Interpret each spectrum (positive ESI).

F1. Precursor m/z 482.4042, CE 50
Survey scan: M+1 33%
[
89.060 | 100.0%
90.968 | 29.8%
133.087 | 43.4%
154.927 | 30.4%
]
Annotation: C25H56NO7+; most likely C25H52O7 as [M+NH4]+. No structure assigned. This scan alone may not settle the call. Confidence 0.83. Retention time: 4.0 min.
Chance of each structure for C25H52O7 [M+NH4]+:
  CCCCCCCCCCCCCOCCOCCOCCOCCOCCOCCO: 0.23
  CC(C)CCCCCCCCCCOCCOCCOCCOCCOCCOCCO: 0.04
  something else: 0.73

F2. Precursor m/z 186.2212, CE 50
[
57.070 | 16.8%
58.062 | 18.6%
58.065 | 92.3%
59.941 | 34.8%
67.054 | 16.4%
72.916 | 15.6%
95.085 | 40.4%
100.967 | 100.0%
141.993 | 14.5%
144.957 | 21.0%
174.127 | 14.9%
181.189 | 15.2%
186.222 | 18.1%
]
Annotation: Tentative composition C12H28N+. The spectrum may be mixed. Retention time: 4.0 min.

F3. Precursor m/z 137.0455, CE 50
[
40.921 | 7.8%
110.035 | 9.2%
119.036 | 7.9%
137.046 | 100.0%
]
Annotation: [M+H]+ of C5H4N4O; a weak lead is Allopurinol, Oc1ncnc2n[nH]cc12 or something close to it. Confidence 0.53. Retention time: 4.0 min.
Chance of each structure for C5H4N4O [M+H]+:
  Allopurinol, Oc1ncnc2n[nH]cc12: 0.49
  9-hydroxypurine, On1cnc2cncnc21: 0.13
  1,4-dihydropyrazolo[4,5-d]pyrimidin-5-one, O=c1ncc2[nH]ncc2[nH]1: 0.03
  something else: 0.35
Assigned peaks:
  110.035 = C4H4N3O+
  119.036 = C5H3N4+
  137.046 = precursor

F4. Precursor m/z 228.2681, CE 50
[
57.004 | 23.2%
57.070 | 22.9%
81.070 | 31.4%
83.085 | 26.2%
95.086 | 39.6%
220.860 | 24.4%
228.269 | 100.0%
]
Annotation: The ion is C15H34N+. The spectrum may be mixed. Retention time: 4.0 min.

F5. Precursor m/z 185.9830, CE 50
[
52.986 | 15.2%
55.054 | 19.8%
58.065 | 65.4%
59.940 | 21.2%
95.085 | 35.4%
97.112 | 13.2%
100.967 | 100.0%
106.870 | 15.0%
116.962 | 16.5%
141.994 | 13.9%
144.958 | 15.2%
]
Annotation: Reads as inorganic or metal-containing ion. This scan alone may not settle the call. Confidence 0.78. The spectrum may be mixed. Retention time: 4.0 min.

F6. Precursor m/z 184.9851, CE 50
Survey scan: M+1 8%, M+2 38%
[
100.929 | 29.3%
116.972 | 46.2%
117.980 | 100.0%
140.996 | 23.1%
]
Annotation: Reads as inorganic or metal-containing ion. Confidence 0.65. Retention time: 4.0 min.

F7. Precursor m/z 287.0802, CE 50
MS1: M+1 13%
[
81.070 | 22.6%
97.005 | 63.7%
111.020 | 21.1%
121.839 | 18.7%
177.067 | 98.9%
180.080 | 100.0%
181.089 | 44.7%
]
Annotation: Tentative composition C9H21O6P2+. Confidence 0.70. Retention time: 4.0 min.
Chance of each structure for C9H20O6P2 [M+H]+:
  CCC1(COP(C)(=O)OC)COP(C)(=O)OC1: 0.38
  something else: 0.62
Assigned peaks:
  81.070 = C6H9+
  97.005 = CH6O3P+
  111.020 = C2H8O3P+
  177.067 = C7H14O3P+

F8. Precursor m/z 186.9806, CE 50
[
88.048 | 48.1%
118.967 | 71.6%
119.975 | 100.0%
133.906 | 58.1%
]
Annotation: Reads as inorganic or metal-containing ion. Confidence 0.65. The spectrum may be mixed. Retention time: 4.0 min.

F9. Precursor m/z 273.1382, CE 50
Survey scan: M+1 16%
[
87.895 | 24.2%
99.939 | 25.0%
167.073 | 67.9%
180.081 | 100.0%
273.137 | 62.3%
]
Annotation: Tentative composition C19H17N2+. Confidence 0.82. Retention time: 4.0 min.
Chance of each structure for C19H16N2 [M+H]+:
  N,N'-diphenylbenzenecarboximidamide, c1ccc(N=C(Nc2ccccc2)c2ccccc2)cc1: 0.28
  N-(benzhydrylideneamino)aniline, c1ccc(NN=C(c2ccccc2)c2ccccc2)cc1: 0.03
  something else: 0.69
Assigned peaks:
  167.073 = C12H9N+•
  180.081 = C13H10N+
  273.137 = precursor

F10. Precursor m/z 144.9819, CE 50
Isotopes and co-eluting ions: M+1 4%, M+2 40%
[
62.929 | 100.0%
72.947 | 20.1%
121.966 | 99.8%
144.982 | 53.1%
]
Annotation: Reads as inorganic or metal-containing ion. This scan alone may not settle the call. Confidence 0.78. Retention time: 4.0 min.

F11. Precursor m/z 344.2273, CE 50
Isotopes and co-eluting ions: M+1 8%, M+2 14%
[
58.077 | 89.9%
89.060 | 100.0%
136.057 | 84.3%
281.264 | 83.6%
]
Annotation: Tentatively heptaethylene glycol, OCCOCCOCCOCCOCCOCCOCCO (C14H30O8, [M+NH4]+). Confidence 0.68. Retention time: 4.0 min.
Chance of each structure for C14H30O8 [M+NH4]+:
  heptaethylene glycol, OCCOCCOCCOCCOCCOCCOCCO: 0.68
  something else: 0.32
Assigned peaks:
  89.060 = C4H9O2+

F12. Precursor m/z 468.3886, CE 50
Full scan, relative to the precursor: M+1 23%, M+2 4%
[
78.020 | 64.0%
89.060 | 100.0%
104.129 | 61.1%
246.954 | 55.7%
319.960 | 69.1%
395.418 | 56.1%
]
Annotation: Tentative composition C24H54NO7+. This scan alone may not settle the call. Some main peaks are unassigned, so the spectrum may be mixed. Retention time: 4.0 min.

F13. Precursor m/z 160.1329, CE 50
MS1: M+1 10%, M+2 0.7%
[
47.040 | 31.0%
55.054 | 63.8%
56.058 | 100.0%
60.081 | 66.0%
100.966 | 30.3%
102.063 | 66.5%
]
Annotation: The ion is C8H18NO2+. Some main peaks are unassigned, so the spectrum may be mixed. Retention time: 4.0 min.

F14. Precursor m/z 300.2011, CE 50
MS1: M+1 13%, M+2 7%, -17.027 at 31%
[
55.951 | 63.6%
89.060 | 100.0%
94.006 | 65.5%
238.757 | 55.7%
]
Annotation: The ion is C12H30NO7+. This scan alone may not settle the call. Retention time: 4.0 min.

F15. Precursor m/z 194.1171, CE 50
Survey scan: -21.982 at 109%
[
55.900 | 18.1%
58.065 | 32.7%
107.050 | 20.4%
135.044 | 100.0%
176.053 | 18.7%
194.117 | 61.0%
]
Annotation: Losses from the precursor: C3H9N to 135.044. No formula scored well. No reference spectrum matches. Retention time: 4.0 min.

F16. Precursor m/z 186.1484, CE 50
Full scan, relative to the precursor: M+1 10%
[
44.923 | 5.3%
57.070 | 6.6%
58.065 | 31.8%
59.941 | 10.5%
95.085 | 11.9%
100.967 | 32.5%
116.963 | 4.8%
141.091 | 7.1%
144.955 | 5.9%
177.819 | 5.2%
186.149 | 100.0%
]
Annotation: The ion is C10H20NO2+. This scan alone may not settle the call. Retention time: 4.0 min.

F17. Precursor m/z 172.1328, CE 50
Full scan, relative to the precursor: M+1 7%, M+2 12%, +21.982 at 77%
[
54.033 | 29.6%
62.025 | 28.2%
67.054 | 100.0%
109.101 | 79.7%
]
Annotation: C9H18NO2+; most likely C9H17NO2 as [M+H]+. No structure assigned. Confidence 0.80. Retention time: 4.0 min.
Chance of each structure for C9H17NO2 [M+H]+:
  1-Amino-4-ethylcyclohexanecarboxylic acid, CCC1CCC(N)(C(=O)O)CC1: 0.29
  something else: 0.71
Assigned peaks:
  54.033 = C3H4N+
  67.054 = C5H7+
  109.101 = C8H13+

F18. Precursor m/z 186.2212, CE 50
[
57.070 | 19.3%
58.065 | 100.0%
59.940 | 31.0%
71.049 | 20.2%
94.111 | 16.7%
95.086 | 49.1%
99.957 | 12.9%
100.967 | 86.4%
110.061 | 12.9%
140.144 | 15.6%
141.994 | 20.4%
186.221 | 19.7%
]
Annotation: The ion is C12H28N+. This scan alone may not settle the call. The spectrum may be mixed. Retention time: 4.0 min.

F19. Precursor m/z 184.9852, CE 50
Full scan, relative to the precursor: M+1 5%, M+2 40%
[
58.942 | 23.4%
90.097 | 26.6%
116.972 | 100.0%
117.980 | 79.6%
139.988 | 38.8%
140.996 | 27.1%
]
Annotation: Reads as inorganic or metal-containing ion. Confidence 0.80. Retention time: 4.1 min.

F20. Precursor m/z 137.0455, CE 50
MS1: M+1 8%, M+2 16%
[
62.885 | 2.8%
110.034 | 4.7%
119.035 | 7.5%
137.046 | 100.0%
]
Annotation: [M+H]+ of C5H4N4O; a weak lead is Allopurinol, Oc1ncnc2n[nH]cc12 or something close to it. Confidence 0.53. Retention time: 4.1 min.
Chance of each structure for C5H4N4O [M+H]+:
  Allopurinol, Oc1ncnc2n[nH]cc12: 0.49
  Hypoxanthine, Oc1ncnc2nc[nH]c12: 0.09
  9-hydroxypurine, On1cnc2cncnc21: 0.07
  something else: 0.35
Assigned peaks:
  110.034 = C4H4N3O+
  119.035 = C5H3N4+
  137.046 = precursor

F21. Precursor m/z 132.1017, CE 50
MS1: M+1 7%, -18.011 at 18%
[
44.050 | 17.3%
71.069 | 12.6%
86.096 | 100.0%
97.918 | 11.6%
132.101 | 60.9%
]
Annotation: C6H14NO2+; most likely C6H13NO2 as [M+H]+. No structure assigned. Class: Carboxylic acids and derivatives. Confidence 0.86. Retention time: 4.1 min.
Chance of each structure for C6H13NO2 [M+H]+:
  Leucine, CC(C)CC(N)C(=O)O: 0.34
  something else: 0.66
Assigned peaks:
  44.050 = C2H6N+
  86.096 = C5H12N+
  132.101 = precursor

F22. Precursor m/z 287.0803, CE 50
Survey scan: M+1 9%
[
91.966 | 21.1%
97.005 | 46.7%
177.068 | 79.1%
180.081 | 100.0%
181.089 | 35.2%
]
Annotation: Tentative composition C9H21O6P2+. This scan alone may not settle the call. Confidence 0.81. Retention time: 4.1 min.
Assigned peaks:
  97.005 = CH6O3P+
  177.068 = C7H14O3P+

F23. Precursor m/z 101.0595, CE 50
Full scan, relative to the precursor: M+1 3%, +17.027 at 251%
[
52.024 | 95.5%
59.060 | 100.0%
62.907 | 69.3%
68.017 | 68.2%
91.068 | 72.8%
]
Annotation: Tentative composition C5H9O2+. Some main peaks are unassigned, so the spectrum may be mixed. Retention time: 4.1 min.

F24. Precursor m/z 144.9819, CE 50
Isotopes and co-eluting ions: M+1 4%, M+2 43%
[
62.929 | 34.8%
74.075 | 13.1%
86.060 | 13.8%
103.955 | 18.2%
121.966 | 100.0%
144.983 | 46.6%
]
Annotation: Reads as inorganic or metal-containing ion. Confidence 0.65. Retention time: 4.1 min.

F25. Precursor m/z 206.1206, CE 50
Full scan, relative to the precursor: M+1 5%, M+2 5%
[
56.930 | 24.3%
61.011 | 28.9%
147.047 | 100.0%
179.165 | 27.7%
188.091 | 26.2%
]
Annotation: Tentative composition C9H20NO2S+. Confidence 0.77. Retention time: 4.1 min.
Assigned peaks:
  61.011 = C2H5S+
  147.047 = C6H11O2S+

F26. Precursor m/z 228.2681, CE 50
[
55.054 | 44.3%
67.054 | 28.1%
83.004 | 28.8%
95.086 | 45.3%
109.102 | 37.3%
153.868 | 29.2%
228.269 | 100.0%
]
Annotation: Tentative composition C15H34N+. The spectrum may be mixed. Retention time: 4.1 min.

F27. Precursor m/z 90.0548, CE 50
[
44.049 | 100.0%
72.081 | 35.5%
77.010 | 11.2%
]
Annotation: C3H8NO2+; most likely C3H7NO2 as [M+H]+. No structure assigned. Confidence 0.83. Retention time: 4.1 min.
Chance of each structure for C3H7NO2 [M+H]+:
  Sarcosine, CNCC(=O)O: 0.14
  Alanine, CC(N)C(=O)O: 0.04
  beta-Alanine, NCCC(=O)O: 0.03
  something else: 0.79
Assigned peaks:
  44.049 = C2H6N+

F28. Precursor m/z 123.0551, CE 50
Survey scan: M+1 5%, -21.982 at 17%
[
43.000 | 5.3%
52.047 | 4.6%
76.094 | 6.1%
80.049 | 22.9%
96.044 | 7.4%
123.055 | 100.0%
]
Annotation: [M+H]+ of C6H6N2O; a weak lead is Isonicotinamide, NC(=O)c1ccncc1 or something close to it. Confidence 0.53. Retention time: 4.1 min.
Chance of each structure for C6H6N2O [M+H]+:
  Nicotinamide, NC(=O)c1cccnc1: 0.30
  Isonicotinamide, NC(=O)c1ccncc1: 0.30
  4H-pyrrolo[1,2-e][1,2,5]oxadiazine, C1=NOc2cccn2C1: 0.03
  something else: 0.37
Assigned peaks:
  80.049 = C5H6N+
  96.044 = C5H6NO+
  123.055 = precursor

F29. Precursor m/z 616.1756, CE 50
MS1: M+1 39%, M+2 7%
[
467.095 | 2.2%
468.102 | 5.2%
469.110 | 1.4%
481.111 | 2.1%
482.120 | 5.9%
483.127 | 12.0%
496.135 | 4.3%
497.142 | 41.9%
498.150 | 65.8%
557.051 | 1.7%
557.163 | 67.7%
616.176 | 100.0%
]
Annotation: Candidate ion formulas, none certain: C28H30N3O13+ (93% of fragment height). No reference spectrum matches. Retention time: 4.1 min.

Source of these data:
Acquired on: Thermo Orbitrap Exploris 240
Run type: pooled QC
Run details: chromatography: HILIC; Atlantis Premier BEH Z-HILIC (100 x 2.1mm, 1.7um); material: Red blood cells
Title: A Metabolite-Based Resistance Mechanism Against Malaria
